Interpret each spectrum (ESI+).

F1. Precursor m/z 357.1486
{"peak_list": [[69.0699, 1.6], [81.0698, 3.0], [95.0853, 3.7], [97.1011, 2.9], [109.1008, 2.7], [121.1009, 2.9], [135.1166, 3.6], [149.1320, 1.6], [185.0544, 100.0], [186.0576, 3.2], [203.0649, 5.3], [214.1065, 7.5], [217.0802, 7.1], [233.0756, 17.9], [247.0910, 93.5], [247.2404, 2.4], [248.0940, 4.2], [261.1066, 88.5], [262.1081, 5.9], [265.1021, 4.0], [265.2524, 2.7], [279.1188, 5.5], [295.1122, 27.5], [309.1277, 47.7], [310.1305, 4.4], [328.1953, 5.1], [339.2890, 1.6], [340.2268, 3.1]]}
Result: Tentative composition C11H22N6NaO6+. Another ion of the same compound would help confirm this. Retention time: 2.3 min.
Fragment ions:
- 309.1277 C10H18N6NaO4+ (loss of CH4O2)
- 295.1122 C9H16N6NaO4+ (loss of C2H6O2)

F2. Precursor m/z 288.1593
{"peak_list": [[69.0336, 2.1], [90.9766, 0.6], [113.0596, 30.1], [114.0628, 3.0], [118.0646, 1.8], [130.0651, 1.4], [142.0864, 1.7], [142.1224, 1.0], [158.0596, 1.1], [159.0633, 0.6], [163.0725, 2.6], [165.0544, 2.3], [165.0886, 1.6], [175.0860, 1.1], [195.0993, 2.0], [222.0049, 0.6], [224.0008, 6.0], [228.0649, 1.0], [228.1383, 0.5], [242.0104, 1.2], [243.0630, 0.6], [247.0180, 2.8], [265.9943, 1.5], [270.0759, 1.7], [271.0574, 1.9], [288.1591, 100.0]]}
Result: Ranked ion formulas (unconfirmed): C17H22NO3+ (46% of fragment height). Low-mass fragments fit 142.0864 C7H12NO2+, 118.0646 C8H8N+, 113.0596 C6H9O2+, 69.0336 C4H5O+. Retention time: 1.2 min.

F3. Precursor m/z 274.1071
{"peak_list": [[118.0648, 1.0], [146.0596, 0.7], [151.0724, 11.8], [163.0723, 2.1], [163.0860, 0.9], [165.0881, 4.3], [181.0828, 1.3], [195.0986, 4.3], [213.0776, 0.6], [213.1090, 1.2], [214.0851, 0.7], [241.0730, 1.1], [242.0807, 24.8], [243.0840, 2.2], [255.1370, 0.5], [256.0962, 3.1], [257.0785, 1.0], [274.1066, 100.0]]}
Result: Likely formula C15H15NO4 ([M+H]+, ion C15H16NO4+). Retention time: 1.0 min.
Fragment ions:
- 274.1066 C15H16NO4+ precursor
- 256.0962 C15H14NO3+ (loss of H2O)
- 242.0807 C14H12NO3+ (loss of CH4O)
- 118.0648 C8H8N+

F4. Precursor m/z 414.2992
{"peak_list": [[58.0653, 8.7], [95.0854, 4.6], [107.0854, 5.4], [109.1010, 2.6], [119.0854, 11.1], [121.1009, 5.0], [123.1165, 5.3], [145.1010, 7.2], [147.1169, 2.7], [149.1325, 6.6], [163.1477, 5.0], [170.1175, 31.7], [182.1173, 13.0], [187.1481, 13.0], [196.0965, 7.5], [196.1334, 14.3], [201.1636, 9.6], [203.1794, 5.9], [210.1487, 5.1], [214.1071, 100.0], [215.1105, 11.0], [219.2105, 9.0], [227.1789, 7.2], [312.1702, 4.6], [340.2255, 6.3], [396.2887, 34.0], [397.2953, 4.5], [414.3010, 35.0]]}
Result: Likely formula C26H39NO3 ([M+H]+, ion C26H40NO3+). Retention time: 1.7 min.
Fragment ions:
- 414.3010 C26H40NO3+ precursor
- 396.2887 C26H38NO2+ (loss of H2O)
- 227.1789 C17H23+
- 219.2105 C16H27+
- 210.1487 C12H20NO2+
- 203.1794 C15H23+
- 201.1636 C15H21+
- 196.1334 C11H18NO2+
- 196.0965 C10H14NO3+
- 187.1481 C14H19+
- 182.1173 C10H16NO2+
- 170.1175 C9H16NO2+
- 163.1477 C12H19+
- 149.1325 C11H17+
- 145.1010 C11H13+
- 123.1165 C9H15+
- 121.1009 C9H13+
- 119.0854 C9H11+
- 107.0854 C8H11+
- 95.0854 C7H11+
- 58.0653 C3H8N+
Structure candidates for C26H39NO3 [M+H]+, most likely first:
- CC=C(C)C1C=CC2CC(C)CC(C)C2C1C(O)=C1C(=O)C(C(C)CC)N(C)C1=O, p=0.28
- Trichobotrysin E, CC=C(C)C1C(C)=CC2CCCC(C)C2C1C(O)=C1C(=O)C(C(C)CC)N(C)C1=O, p=0.17
- none of these, p=0.55

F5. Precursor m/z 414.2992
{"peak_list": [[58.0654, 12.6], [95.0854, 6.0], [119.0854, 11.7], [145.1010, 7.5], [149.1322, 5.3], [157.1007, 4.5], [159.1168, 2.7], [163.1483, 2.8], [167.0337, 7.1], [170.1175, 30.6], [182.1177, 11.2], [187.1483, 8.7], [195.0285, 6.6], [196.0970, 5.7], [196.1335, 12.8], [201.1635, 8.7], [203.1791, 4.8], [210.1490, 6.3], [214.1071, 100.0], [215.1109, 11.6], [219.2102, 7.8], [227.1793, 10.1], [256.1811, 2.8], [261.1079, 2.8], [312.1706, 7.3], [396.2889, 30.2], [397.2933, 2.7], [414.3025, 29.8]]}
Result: Likely formula C26H39NO3 ([M+H]+, ion C26H40NO3+). Retention time: 2.5 min.
Fragment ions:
- 414.3025 C26H40NO3+ precursor
- 396.2889 C26H38NO2+ (loss of H2O)
- 227.1793 C17H23+
- 219.2102 C16H27+
- 210.1490 C12H20NO2+
- 203.1791 C15H23+
- 201.1635 C15H21+
- 196.1335 C11H18NO2+
- 196.0970 C10H14NO3+
- 187.1483 C14H19+
- 182.1177 C10H16NO2+
- 170.1175 C9H16NO2+
- 157.1007 C12H13+
- 149.1322 C11H17+
- 145.1010 C11H13+
- 119.0854 C9H11+
- 95.0854 C7H11+
- 58.0654 C3H8N+
Structure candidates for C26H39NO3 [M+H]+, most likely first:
- CC=C(C)C1C=CC2CC(C)CC(C)C2C1C(O)=C1C(=O)C(C(C)CC)N(C)C1=O, p=0.28
- Trichobotrysin E, CC=C(C)C1C(C)=CC2CCCC(C)C2C1C(O)=C1C(=O)C(C(C)CC)N(C)C1=O, p=0.17
- none of these, p=0.55

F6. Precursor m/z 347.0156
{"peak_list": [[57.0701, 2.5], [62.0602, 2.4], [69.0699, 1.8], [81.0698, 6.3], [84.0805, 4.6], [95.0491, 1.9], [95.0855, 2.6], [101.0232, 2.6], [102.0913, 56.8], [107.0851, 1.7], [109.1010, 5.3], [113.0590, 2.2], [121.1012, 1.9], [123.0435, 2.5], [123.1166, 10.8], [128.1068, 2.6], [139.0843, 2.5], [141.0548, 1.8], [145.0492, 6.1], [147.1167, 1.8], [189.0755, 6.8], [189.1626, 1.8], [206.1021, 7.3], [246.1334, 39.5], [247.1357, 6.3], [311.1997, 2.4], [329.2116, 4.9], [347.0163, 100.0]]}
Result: Low-mass fragments fit 145.0492 C6H9O4+, 123.1166 C9H15+, 109.1010 C8H13+, 102.0913 C5H12NO+, 84.0805 C5H10N+, 81.0698 C6H9+. Retention time: 0.7 min.

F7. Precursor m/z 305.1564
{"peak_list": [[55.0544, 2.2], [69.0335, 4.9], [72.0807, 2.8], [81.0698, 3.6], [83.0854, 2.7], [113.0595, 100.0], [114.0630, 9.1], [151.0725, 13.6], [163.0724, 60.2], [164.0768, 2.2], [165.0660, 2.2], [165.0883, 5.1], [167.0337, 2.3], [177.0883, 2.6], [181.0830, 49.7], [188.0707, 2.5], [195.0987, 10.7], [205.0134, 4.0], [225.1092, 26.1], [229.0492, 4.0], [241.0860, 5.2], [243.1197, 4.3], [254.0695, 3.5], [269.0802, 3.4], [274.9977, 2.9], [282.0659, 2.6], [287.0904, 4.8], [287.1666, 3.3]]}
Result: Ranked ion formulas (unconfirmed): C12H26NaO7+ (58% of fragment height). Low-mass fragments fit 113.0595 C6H9O2+. Retention time: 2.4 min.

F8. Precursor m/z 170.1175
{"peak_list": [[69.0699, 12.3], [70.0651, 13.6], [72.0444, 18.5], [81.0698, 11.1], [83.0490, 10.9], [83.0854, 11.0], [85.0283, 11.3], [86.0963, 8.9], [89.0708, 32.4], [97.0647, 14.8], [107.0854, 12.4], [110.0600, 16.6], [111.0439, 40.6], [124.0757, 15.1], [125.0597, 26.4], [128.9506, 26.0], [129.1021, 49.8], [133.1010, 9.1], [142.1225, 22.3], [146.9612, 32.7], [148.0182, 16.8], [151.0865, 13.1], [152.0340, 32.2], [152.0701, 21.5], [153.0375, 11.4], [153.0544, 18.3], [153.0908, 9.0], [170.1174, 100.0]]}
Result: Tentative composition C9H16NO2+. Retention time: 0.7 min.
Fragment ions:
- 170.1174 C9H16NO2+ precursor
- 153.0908 C9H13O2+ (loss of NH3)
- 142.1225 C8H16NO+ (loss of CO)
- 125.0597 C7H9O2+ (loss of C2H7N)
- 124.0757 C7H10NO+ (loss of C2H6O)
- 111.0439 C6H7O2+ (loss of C3H9N)
- 110.0600 C6H8NO+ (loss of C3H8O)
- 107.0854 C8H11+ (loss of CH5NO2)
- 97.0647 C6H9O+ (loss of C3H7NO)
- 86.0963 C5H12N+ (loss of C4H4O2)
- 85.0283 C4H5O2+ (loss of C5H11N)
- 83.0854 C6H11+ (loss of C3H5NO2)
- 83.0490 C5H7O+ (loss of C4H9NO)
- 81.0698 C6H9+ (loss of C3H7NO2)
- 72.0444 C3H6NO+ (loss of C6H10O)
- 70.0651 C4H8N+
- 69.0699 C5H9+
Structure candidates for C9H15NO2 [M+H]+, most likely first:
- Piperidione, CCC1(CC)C(=O)CCNC1=O, p=0.25
- none of these, p=0.75

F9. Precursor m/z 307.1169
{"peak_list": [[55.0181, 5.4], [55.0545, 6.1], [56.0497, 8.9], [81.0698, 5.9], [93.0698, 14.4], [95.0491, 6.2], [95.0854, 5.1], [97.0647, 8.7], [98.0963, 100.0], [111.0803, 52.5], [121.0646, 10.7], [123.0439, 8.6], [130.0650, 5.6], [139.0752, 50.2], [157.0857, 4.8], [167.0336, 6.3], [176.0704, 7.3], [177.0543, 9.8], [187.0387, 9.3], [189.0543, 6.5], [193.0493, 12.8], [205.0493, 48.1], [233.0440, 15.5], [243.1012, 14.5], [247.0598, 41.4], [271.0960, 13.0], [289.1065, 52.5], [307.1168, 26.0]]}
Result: Composition C16H19O6+; not identified further. Retention time: 2.8 min.
Fragment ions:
- 307.1168 C16H19O6+ precursor
- 289.1065 C16H17O5+ (loss of H2O)
- 271.0960 C16H15O4+ (loss of 2 H2O)
- 247.0598 C13H11O5+ (loss of C3H8O)
- 243.1012 C15H15O3+ (loss of CH2O2 + H2O)
- 233.0440 C12H9O5+ (loss of C4H10O)
- 205.0493 C11H9O4+
- 193.0493 C10H9O4+
- 189.0543 C11H9O3+
- 187.0387 C11H7O3+
- 177.0543 C10H9O3+
- 167.0336 C8H7O4+
- 157.0857 C8H13O3+
- 139.0752 C8H11O2+
- 123.0439 C7H7O2+
- 121.0646 C8H9O+
- 111.0803 C7H11O+
- 97.0647 C6H9O+
- 95.0854 C7H11+
- 95.0491 C6H7O+
- 93.0698 C7H9+
- 81.0698 C6H9+
- 55.0545 C4H7+
- 55.0181 C3H3O+

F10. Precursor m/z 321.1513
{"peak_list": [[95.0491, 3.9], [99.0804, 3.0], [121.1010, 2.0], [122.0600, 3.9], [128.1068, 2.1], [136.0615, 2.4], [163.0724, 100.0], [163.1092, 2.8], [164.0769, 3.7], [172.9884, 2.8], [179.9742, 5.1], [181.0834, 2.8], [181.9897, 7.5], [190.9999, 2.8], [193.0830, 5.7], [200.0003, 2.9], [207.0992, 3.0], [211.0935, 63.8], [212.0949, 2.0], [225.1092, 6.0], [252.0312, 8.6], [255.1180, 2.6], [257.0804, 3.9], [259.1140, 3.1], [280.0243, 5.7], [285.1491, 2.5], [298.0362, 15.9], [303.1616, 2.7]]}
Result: Unassigned. Retention time: 2.6 min.

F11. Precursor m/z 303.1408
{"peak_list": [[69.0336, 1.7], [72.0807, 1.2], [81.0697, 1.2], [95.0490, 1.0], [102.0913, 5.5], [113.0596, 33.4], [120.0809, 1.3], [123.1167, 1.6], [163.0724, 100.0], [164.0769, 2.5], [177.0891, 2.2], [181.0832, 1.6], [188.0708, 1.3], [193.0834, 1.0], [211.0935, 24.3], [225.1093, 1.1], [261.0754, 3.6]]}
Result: Ranked ion formulas (unconfirmed): C12H24NaO7+ (73% of fragment height). Top candidate: [M+Na]+ of C12H24O7. If C12H24NaO7+: main product ions: 211.0935 C9H16NaO4+, 113.0596 C6H9O2+. Retention time: 2.5 min.

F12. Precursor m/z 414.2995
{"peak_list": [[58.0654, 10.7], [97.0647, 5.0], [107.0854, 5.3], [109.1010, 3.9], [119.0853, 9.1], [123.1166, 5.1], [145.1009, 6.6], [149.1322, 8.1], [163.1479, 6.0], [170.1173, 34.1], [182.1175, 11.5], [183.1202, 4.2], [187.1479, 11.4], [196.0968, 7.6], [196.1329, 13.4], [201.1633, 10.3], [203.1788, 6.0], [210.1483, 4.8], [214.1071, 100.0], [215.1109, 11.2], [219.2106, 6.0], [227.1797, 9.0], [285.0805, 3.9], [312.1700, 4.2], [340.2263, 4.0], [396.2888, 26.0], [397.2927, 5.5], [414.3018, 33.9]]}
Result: Likely formula C26H39NO3 ([M+H]+, ion C26H40NO3+). Retention time: 1.3 min.
Fragment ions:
- 414.3018 C26H40NO3+ precursor
- 396.2888 C26H38NO2+ (loss of H2O)
- 340.2263 C22H30NO2+ (loss of C4H10O)
- 227.1797 C17H23+
- 219.2106 C16H27+
- 210.1483 C12H20NO2+
- 203.1788 C15H23+
- 201.1633 C15H21+
- 196.1329 C11H18NO2+
- 196.0968 C10H14NO3+
- 187.1479 C14H19+
- 182.1175 C10H16NO2+
- 170.1173 C9H16NO2+
- 163.1479 C12H19+
- 149.1322 C11H17+
- 145.1009 C11H13+
- 123.1166 C9H15+
- 119.0853 C9H11+
- 107.0854 C8H11+
- 97.0647 C6H9O+
- 58.0654 C3H8N+
Structure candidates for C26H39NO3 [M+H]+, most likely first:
- CC=C(C)C1C=CC2CC(C)CC(C)C2C1C(O)=C1C(=O)C(C(C)CC)N(C)C1=O, p=0.28
- Trichobotrysin E, CC=C(C)C1C(C)=CC2CCCC(C)C2C1C(O)=C1C(=O)C(C(C)CC)N(C)C1=O, p=0.17
- none of these, p=0.55

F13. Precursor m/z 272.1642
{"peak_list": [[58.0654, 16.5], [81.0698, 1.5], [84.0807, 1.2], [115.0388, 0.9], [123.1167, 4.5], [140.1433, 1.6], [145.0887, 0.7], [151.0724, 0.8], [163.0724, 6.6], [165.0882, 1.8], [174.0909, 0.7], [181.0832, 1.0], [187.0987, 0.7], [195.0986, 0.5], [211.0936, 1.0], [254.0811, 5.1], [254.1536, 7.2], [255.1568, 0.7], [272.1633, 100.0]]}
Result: Likely formula C17H21NO2 ([M+H]+, ion C17H22NO2+). Retention time: 2.4 min.
Fragment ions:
- 272.1633 C17H22NO2+ precursor
- 254.1536 C17H20NO+ (loss of H2O)
- 174.0909 C11H12NO+ (loss of C6H10O)
- 140.1433 C9H18N+
- 123.1167 C9H15+
- 84.0807 C5H10N+
- 81.0698 C6H9+
- 58.0654 C3H8N+

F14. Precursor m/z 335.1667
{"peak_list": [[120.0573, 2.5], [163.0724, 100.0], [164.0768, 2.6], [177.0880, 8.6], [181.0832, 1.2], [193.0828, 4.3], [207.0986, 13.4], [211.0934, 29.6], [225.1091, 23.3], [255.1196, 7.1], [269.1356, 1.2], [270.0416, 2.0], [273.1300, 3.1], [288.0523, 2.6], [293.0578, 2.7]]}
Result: Ranked ion formulas (unconfirmed): C13H28NaO8+ (68% of fragment height). Retention time: 2.6 min.

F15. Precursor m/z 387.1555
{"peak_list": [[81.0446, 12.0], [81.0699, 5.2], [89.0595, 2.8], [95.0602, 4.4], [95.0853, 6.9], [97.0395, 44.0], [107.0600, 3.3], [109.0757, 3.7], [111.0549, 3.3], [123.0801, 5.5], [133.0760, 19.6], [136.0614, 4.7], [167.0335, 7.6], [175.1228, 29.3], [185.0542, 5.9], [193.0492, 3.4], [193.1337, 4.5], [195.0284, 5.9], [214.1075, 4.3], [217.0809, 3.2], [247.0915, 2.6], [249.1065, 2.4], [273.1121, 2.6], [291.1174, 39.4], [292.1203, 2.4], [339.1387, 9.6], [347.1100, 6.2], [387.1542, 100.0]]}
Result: Low-mass fragments fit 136.0614 C5H6N5+, 133.0760 C8H9N2+, 123.0801 C8H11O+, 111.0549 C5H7N2O+, 109.0757 C6H9N2+, 107.0600 C6H7N2+, 97.0395 C4H5N2O+, 95.0853 C7H11+, 95.0602 C5H7N2+, 89.0595 C4H9O2+, 81.0699 C6H9+, 81.0446 C4H5N2+. Retention time: 2.8 min.

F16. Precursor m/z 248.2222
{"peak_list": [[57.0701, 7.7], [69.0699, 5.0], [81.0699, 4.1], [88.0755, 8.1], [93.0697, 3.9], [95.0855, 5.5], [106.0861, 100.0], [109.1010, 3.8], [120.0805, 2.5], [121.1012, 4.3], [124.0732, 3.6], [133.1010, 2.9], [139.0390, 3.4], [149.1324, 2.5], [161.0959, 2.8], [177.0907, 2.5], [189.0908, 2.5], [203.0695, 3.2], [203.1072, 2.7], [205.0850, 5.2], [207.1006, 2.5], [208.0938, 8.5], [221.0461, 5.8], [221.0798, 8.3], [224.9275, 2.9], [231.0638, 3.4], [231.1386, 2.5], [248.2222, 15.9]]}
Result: Ranked ion formulas (unconfirmed): C13H30NO3+ (58% of fragment height). Low-mass fragments fit 106.0861 C4H12NO2+, 88.0755 C4H10NO+, 57.0701 C4H9+. Retention time: 1.3 min.

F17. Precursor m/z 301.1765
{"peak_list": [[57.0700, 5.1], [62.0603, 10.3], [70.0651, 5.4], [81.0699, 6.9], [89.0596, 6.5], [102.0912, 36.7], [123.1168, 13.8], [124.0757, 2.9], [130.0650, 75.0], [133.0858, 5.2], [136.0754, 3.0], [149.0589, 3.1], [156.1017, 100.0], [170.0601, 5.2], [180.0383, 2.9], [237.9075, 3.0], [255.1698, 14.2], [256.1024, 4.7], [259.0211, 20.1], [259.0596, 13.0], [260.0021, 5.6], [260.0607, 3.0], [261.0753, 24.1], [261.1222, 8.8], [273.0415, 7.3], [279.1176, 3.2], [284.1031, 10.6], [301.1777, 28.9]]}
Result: Low-mass fragments fit 156.1017 C8H14NO2+, 133.0858 C6H13O3+, 123.1168 C9H15+, 102.0912 C5H12NO+, 89.0596 C4H9O2+, 81.0699 C6H9+, 70.0651 C4H8N+, 62.0603 C2H8NO+, 57.0700 C4H9+. Retention time: 1.4 min.

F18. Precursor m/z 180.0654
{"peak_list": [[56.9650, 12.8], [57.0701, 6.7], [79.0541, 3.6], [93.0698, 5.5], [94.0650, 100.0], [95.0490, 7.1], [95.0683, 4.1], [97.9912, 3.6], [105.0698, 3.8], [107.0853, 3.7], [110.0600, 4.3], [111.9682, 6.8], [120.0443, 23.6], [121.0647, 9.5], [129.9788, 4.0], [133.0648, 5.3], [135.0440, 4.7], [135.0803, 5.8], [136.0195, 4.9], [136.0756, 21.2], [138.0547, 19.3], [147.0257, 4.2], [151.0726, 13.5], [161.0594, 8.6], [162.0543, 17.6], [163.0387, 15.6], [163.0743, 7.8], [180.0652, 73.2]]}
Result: Tentatively 4-Acetamidobenzoic acid, CC(=O)Nc1ccc(C(=O)O)cc1 or a related isomer (C9H9NO3, [M+H]+). Retention time: 1.4 min.
Fragment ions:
- 180.0652 C9H10NO3+ precursor
- 163.0387 C9H7O3+ (loss of NH3)
- 162.0543 C9H8NO2+ (loss of H2O)
- 138.0547 C7H8NO2+ (loss of C2H2O)
- 136.0756 C8H10NO+ (loss of CO2)
- 135.0440 C8H7O2+ (loss of CH3NO)
- 121.0647 C8H9O+ (loss of CHNO2)
- 120.0443 C7H6NO+ (loss of C2H4O2)
- 110.0600 C6H8NO+ (loss of C3H2O2)
- 95.0490 C6H7O+ (loss of C3H3NO2)
- 94.0650 C6H8N+ (loss of C3H2O3)
- 93.0698 C7H9+ (loss of C2HNO3)
Structure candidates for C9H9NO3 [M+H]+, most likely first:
- 4-Acetamidobenzoic acid, CC(=O)Nc1ccc(C(=O)O)cc1, p=0.49
- none of these, p=0.51

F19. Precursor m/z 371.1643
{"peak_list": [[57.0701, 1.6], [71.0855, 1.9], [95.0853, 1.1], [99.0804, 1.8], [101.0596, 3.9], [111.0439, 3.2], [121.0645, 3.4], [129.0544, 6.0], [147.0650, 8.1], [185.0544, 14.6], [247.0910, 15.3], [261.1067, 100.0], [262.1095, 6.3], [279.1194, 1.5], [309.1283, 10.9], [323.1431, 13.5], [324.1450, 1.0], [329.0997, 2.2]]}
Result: Tentatively COCN(CO)c1nc(N(CO)CO)nc(N(COC)COC)n1 or a related isomer (C12H24N6O6, [M+Na]+). Another ion of the same compound would help confirm this. Retention time: 2.8 min.
Fragment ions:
- 323.1431 C11H20N6NaO4+ (loss of CH4O2)
- 309.1283 C10H18N6NaO4+ (loss of C2H6O2)
- 247.0910 C7H13N5O5+•
- 147.0650 C6H11O4+
- 129.0544 C6H9O3+

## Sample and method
Organism or sample type: Alternaria
Mass spectrometer: Q Exactive
Study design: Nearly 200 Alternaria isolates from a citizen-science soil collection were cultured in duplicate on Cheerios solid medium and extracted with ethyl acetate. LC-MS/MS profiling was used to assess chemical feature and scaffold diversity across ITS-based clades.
Extract: ethyl acetate
Material: fungal culture extract
Method: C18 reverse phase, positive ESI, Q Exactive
Time: 3 weeks
Data set: Chemical and Genetic Fungal Diversity
Repository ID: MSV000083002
